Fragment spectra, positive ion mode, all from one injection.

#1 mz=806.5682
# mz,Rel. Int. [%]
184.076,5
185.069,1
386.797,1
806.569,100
C46H81NO8P+; most likely C46H80NO8P as [M+H]+. No structure assigned. Likely class: Glycerophospholipids. Estimated probability 0.90. Retention time: 360 s.

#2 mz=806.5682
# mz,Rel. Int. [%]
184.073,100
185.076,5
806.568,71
Ion formula C46H81NO8P+; adduct and structure open. Likely class: Glycerophospholipids. Estimated probability 0.97. Retention time: 362 s.

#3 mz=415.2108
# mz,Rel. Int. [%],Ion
119.085,24,C9H11+
120.088,1,
295.119,2,
375.906,1,
378.850,2,
379.132,1,
386.894,1,
397.210,1,
400.146,2,
415.210,100,precursor
Tentative composition C24H31O6+. Estimated probability 0.66. Retention time: 364 s.

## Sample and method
Sample origin: Homo sapiens
Mass spectrometer: 6520 Quadrupole Time-of-Flight LC/MS
Preparation in this study: Curcumin incubated with human liver microsomes in vitro; analysed by LC-QTOF MS on an Agilent 6520.
Study design: In vitro metabolism of curcumin by human liver microsomes, analysed by LC-MS to detect curcumin metabolites.
Sample: treatment: curcumin; setting: in vitro incubation; material: human liver microsomes
Data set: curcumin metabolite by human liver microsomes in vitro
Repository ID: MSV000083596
